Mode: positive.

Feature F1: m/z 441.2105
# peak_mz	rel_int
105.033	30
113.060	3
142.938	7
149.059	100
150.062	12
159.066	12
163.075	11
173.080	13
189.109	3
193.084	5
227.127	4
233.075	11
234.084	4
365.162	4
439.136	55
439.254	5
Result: Likely formula C22H32O9 ([M+H]+, ion C22H33O9+). Another ion of the same compound would help confirm this. (p = 0.82). Retention time: 316 s.

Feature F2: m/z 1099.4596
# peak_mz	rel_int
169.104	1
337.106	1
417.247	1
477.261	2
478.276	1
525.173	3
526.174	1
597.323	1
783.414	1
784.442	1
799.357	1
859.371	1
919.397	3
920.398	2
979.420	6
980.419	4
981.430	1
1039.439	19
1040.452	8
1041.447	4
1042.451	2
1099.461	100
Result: Mass differences fit C2H4O2 to 1039.439, C6H12O6 to 919.397. Formula: undetermined. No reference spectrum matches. Retention time: 364 s.

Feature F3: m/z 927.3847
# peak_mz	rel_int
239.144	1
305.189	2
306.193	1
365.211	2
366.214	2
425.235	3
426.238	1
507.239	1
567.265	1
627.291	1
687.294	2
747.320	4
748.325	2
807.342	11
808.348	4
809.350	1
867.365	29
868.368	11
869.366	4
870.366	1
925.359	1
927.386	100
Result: Mass differences fit C2H4O2 to 867.365, C6H12O6 to 747.320. Formula: undetermined. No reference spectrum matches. Retention time: 345 s.

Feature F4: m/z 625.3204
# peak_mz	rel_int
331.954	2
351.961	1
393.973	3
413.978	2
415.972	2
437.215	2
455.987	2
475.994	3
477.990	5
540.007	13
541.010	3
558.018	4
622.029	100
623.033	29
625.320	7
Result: Ion formula probably C30H50NaO12+. Another ion of the same compound would help confirm this. Some main peaks are unassigned, so the spectrum may be mixed. Retention time: 342 s.

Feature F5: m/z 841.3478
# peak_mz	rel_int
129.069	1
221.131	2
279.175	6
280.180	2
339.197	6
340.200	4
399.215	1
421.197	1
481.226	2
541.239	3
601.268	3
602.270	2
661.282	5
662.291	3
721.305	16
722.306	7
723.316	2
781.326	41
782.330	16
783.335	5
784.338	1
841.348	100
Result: Mass differences fit C2H4O2 to 781.326, C6H12O6 to 661.282. Formula: undetermined. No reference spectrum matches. Retention time: 336 s.

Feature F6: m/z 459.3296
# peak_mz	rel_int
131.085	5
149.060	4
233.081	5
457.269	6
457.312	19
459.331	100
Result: Ranked ion formulas (unconfirmed): C25H47O7+ 0.16. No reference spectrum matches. Retention time: 329 s.

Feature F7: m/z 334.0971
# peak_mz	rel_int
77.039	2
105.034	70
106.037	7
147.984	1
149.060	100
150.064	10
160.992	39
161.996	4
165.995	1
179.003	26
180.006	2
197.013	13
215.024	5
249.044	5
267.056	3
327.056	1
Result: Formula: undetermined. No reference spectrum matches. Retention time: 355 s.

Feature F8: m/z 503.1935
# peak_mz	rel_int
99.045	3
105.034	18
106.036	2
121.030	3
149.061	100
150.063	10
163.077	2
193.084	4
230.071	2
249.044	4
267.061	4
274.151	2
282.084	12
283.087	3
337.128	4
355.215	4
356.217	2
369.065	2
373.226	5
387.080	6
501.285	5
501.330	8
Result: Main product ions: 149.061 C9H9O2+, 105.034 C7H5O+. Likely formula C26H30O10 ([M+H]+, ion C26H31O10+). (p = 0.76). Retention time: 366 s.
Ranked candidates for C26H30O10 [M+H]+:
O=C(CCC(=O)OCCOCCOC(=O)c1ccccc1)OCCOCCOC(=O)c1ccccc1 (in silico): 15%
not listed: 85%

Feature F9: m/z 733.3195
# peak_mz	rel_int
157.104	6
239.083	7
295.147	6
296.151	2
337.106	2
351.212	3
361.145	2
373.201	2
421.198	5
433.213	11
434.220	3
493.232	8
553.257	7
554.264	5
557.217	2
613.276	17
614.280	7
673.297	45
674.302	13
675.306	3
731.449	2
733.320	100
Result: Mass differences fit C2H4O2 to 673.297, C6H12O6 to 553.257. Main product ions: 557.217 C31H34NaO8+, 433.213 C29H30NaO2+. Ion formula probably C39H50NaO12+. (p = 0.59). Retention time: 368 s.

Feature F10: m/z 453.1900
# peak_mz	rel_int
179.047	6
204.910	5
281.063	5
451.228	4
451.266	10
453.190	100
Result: Ion formula C24H30NaO7+; adduct and structure open. Another ion of the same compound would help confirm this. Retention time: 347 s.

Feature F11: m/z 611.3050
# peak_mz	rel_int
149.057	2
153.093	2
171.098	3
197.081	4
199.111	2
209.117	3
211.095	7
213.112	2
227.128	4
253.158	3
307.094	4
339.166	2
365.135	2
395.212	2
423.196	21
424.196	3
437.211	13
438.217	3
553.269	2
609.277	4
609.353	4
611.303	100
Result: Assigned ions: 437.211 C21H34NaO8+, 423.196 C20H32NaO8+, 171.098 C7H16NaO3+, 149.057 C7H10NaO2+. Ion formula probably C29H48NaO12+. Retention time: 331 s.

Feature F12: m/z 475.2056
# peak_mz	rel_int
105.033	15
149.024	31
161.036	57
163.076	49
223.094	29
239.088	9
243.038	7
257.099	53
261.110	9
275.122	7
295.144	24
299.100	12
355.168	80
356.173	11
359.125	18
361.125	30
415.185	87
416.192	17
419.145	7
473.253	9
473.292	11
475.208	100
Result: Mass differences fit C2H4O2 to 415.185. Ranked ion formulas (unconfirmed): C29H32O4P+ 0.64. The first would be C29H31O4P as [M+H]+. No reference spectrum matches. Retention time: 339 s.

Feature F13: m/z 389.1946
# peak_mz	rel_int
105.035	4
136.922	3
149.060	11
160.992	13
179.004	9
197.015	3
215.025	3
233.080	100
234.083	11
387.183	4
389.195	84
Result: Likely formula C20H30O6 ([M+Na]+, ion C20H30NaO6+). Likely class: Benzene and substituted derivatives. (p = 0.72). Retention time: 360 s.

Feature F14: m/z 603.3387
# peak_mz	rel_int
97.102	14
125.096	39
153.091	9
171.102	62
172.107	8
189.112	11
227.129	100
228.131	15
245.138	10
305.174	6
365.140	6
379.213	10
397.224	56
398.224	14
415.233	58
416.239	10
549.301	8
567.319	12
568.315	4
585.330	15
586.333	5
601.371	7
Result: Mass differences fit H2O to 585.330, 2 H2O to 567.319. Ion formula probably C30H51O12+. Retention time: 342 s.

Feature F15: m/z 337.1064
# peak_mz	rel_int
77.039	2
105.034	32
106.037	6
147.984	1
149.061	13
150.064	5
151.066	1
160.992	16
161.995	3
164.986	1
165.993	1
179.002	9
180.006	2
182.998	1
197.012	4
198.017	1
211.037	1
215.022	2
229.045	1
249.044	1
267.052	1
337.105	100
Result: Assigned ions: 149.061 C9H9O2+, 105.034 C7H5O+, 77.039 C6H5+. Likely Diethylene glycol dibenzoate, O=C(OCCOCCOC(=O)c1ccccc1)c1ccccc1 (C18H18O5, [M+Na]+). Likely class: Benzene and substituted derivatives. (p = 0.86). Retention time: 354 s.
Ranked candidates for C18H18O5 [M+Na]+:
Diethylene glycol dibenzoate, O=C(OCCOCCOC(=O)c1ccccc1)c1ccccc1: 86%
not listed: 14%

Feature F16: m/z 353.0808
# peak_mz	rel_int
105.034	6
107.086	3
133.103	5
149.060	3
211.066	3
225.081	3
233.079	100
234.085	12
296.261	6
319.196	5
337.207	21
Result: Likely Diethylene glycol dibenzoate, O=C(OCCOCCOC(=O)c1ccccc1)c1ccccc1 (C18H18O5, [M+K]+). This scan alone may not settle the call. (p = 0.77). Retention time: 364 s.
Ranked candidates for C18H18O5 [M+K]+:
Diethylene glycol dibenzoate, O=C(OCCOCCOC(=O)c1ccccc1)c1ccccc1: 77%
not listed: 23%

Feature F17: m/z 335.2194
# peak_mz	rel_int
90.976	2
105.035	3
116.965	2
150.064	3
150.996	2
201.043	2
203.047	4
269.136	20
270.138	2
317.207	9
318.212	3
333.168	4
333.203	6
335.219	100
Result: Mass differences fit H2O to 317.207. Ion formula probably C20H31O4+. This scan alone may not settle the call. Retention time: 321 s.

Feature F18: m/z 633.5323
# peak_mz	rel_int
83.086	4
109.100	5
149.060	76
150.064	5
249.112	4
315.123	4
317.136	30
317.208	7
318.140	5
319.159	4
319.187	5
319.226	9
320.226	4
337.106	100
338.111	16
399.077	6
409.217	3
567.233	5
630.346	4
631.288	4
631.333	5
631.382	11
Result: Ion formula probably C36H73O8+. This scan alone may not settle the call. Retention time: 360 s.

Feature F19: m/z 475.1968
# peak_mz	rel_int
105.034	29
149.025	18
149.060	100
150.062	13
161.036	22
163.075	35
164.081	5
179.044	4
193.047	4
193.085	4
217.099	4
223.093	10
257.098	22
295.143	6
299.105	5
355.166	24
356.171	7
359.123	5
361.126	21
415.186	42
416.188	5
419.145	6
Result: Likely formula C25H30O9 ([M+H]+, ion C25H31O9+). Likely class: Benzene and substituted derivatives. Another ion of the same compound would help confirm this. (p = 0.84). Retention time: 336 s.

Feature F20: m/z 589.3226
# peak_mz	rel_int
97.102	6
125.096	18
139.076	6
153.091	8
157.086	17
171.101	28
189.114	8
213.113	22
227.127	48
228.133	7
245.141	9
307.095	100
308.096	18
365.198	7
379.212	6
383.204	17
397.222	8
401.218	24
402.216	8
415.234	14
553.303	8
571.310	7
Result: Peaks explained: 307.095 C19H15O4+, 227.127 C12H19O4+, 171.101 C9H15O3+. Ion formula probably C29H49O12+. Retention time: 330 s.

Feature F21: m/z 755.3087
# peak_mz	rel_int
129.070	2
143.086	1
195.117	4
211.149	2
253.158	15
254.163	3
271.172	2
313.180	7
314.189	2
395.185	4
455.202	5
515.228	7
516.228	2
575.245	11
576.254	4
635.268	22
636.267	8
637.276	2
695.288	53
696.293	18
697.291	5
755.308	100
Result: Mass differences fit C2H4O2 to 695.288, C6H12O6 to 575.245. Formula: undetermined. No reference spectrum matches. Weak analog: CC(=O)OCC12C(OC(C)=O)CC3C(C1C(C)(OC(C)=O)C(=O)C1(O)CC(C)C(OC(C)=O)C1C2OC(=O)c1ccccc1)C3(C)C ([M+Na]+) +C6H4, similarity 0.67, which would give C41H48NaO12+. Retention time: 324 s.

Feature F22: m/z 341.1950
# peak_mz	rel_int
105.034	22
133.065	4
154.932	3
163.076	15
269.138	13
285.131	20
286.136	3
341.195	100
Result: Mass differences fit C4H8 to 285.131. Ranked ion formulas (unconfirmed): C18H29O6+ 0.56. If C18H29O6+: main product ions: 285.131 C14H21O6+, 269.138 C14H21O5+, 163.076 C10H11O2+, 105.034 C7H5O+. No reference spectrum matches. Retention time: 349 s.

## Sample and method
Species: Homo sapiens
MS platform: maXis
Clinical group: pregnant
Material: rectal swab
Method: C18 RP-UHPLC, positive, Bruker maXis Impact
Treatment: after probiotic supplement
Project: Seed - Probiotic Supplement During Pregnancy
